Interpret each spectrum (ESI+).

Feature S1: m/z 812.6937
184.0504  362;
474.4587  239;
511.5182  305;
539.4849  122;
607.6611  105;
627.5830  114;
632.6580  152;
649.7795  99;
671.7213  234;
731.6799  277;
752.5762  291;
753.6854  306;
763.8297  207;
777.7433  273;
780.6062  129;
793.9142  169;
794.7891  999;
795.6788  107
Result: Best ion formula, uncertain: C48H94NO8+. A better scan would help confirm this. Observed at 24.6 min.

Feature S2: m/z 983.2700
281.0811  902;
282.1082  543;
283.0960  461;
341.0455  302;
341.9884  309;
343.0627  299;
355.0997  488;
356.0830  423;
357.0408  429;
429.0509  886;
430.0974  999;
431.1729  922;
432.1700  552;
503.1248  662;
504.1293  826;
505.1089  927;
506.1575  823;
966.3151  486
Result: Likely siloxane background ion. A better scan would help confirm this. Confidence 0.92. Observed at 24.7 min.

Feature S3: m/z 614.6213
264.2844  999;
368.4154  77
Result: Best ion formula, uncertain: C42H80NO+. A better scan would help confirm this. Some main peaks are unassigned, so the spectrum may be mixed. Observed at 25.4 min.

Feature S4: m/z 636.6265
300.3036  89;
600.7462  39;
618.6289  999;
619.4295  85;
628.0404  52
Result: Ion formula C41H82NO3+; adduct and structure open. A better scan would help confirm this. Some main peaks are unassigned, so the spectrum may be mixed. Observed at 24.9 min.

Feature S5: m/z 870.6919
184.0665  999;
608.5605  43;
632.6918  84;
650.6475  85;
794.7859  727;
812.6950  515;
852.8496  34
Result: Best ion formula, uncertain: C50H97NO8P+. Observed at 24.4 min.

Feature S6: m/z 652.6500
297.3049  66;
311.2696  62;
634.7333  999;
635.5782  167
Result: Best ion formula, uncertain: C42H84NO3+. The selected precursor is its M+2 isotope peak. Observed at 25.4 min.

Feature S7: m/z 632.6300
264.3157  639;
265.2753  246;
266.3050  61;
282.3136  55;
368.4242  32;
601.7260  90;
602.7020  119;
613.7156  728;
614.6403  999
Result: Likely inorganic or metal-containing ion. Confidence 0.80. Observed at 24.5 min.

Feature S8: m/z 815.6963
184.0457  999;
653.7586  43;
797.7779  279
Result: Best ion formula, uncertain: C47H96N2O6P+. Some main peaks are unassigned, so the spectrum may be mixed. Observed at 24.8 min.

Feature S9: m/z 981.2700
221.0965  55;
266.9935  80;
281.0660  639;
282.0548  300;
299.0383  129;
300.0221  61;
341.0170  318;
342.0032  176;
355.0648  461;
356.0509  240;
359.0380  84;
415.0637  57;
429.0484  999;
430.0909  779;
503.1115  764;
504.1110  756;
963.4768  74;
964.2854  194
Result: Likely siloxane background ion. A better scan would help confirm this. Confidence 0.80. Observed at 24.7 min.

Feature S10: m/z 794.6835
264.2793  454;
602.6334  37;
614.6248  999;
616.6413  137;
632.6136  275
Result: Best ion formula, uncertain: C48H92NO7+. Observed at 24.5 min.

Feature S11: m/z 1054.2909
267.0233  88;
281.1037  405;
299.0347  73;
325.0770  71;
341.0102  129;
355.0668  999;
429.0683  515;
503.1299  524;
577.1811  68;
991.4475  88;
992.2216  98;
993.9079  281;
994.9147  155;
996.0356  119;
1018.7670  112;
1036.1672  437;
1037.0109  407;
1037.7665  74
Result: Likely siloxane background ion. A better scan would help confirm this. Confidence 0.93. Observed at 25.3 min.

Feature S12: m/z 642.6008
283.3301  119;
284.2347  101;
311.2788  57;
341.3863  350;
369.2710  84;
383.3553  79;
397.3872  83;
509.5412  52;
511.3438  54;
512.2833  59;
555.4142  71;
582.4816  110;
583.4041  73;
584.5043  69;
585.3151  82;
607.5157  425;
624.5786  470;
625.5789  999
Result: Best ion formula, uncertain: C39H80NO5+. Observed at 25.1 min.

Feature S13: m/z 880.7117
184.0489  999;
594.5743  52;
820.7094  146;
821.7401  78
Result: Best ion formula, uncertain: C52H99NO7P+. A better scan would help confirm this. Confidence 0.71. Observed at 24.9 min.

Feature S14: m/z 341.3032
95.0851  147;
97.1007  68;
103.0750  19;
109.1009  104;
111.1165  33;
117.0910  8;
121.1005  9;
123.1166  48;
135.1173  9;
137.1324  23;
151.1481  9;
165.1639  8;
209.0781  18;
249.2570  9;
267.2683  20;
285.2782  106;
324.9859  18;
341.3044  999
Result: Likely the lipid MG 18:0 (C21H42O4, [M+H-H2O]+). Confidence 0.82. Observed at 25.2 min.
Peak assignments: 95.0851: C7H11+ | 97.1007: C7H13+ | 103.0750: C5H11O2+ | 109.1009: C8H13+ | 111.1165: C8H15+ | 117.0910: C6H13O2+ | 121.1005: C9H13+ | 123.1166: C9H15+ | 135.1173: C10H15+ | 137.1324: C10H17+ | 151.1481: C11H19+ | 165.1639: C12H21+ | 249.2570: C18H33+ (C3H8O3 lost) | 267.2683: C18H35O+ (C3H6O2 lost) | 285.2782: C18H37O2+ (C3H4O lost) | 341.3044: C21H41O3+ (precursor)

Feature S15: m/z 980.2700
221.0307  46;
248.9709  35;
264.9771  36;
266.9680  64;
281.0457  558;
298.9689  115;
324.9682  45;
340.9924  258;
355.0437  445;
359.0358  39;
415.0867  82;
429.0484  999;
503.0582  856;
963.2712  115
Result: Likely siloxane background ion. A better scan would help confirm this. Confidence 0.93. Observed at 24.7 min.

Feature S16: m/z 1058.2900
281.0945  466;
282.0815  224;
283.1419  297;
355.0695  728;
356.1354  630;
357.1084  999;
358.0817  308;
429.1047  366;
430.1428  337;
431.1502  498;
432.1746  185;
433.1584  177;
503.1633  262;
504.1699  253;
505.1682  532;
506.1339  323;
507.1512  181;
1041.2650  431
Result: Likely siloxane background ion. A better scan would help confirm this. Confidence 0.93. Observed at 25.2 min.

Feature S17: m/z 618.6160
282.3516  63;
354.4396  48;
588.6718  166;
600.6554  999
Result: Likely inorganic or metal-containing ion. A better scan would help confirm this. Confidence 0.78. Observed at 24.9 min.

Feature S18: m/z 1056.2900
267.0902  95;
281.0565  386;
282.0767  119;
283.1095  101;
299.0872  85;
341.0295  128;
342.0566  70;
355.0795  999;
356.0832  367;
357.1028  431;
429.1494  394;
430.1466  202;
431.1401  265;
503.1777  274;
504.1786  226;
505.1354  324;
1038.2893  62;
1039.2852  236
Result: Likely siloxane background ion. A better scan would help confirm this. Confidence 0.93. Observed at 25.1 min.

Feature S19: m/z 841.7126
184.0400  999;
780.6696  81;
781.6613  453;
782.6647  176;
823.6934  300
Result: Best ion formula, uncertain: C49H98N2O6P+. A better scan would help confirm this. Confidence 0.71. Observed at 24.4 min.

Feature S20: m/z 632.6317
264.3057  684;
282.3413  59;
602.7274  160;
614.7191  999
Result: Likely inorganic or metal-containing ion. Confidence 0.80. Observed at 25.3 min.

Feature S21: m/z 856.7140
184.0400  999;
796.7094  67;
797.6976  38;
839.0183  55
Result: Ion formula C50H99NO7P+; adduct and structure open. A better scan would help confirm this. Observed at 24.8 min.

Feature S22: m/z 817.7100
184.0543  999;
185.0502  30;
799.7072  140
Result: Best ion formula, uncertain: C47H98N2O6P+. A better scan would help confirm this. Some main peaks are unassigned, so the spectrum may be mixed. Observed at 24.6 min.

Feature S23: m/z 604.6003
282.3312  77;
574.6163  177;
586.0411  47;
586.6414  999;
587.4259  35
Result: Ion formula C40H78NO2+; adduct and structure open. A better scan would help confirm this. Some main peaks are unassigned, so the spectrum may be mixed. Observed at 24.5 min.

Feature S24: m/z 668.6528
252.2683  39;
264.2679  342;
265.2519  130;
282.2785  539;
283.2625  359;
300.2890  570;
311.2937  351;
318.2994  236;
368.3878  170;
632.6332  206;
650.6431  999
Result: Likely the lipid Cer 42:0;O3 (C42H85NO4, [M+H]+). Confidence 0.75. Observed at 24.9 min.
Peak assignments: 264.2679: C18H34N+ | 265.2519: C18H33O+ | 282.2785: C18H36NO+ | 283.2625: C18H35O2+ | 300.2890: C18H38NO2+ | 311.2937: C20H39O2+ | 318.2994: C18H40NO3+ | 368.3878: C24H50NO+ | 632.6332: C42H82NO2+ (2 H2O lost) | 650.6431: C42H84NO3+ (H2O lost)

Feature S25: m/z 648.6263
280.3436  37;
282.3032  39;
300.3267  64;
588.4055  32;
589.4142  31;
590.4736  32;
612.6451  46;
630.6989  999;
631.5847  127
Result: Best ion formula, uncertain: C42H82NO3+. Observed at 24.6 min.

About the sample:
Sample origin: Homo sapiens
MS platform: LTQ Velos ETD
Preparation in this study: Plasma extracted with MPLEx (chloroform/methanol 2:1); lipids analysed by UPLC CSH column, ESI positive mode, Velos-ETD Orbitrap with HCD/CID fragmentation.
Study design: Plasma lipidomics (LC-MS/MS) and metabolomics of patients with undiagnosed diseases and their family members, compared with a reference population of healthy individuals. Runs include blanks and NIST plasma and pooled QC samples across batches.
Sample: material: blood plasma; method: LC-MS/MS lipidomics, positive mode
Project: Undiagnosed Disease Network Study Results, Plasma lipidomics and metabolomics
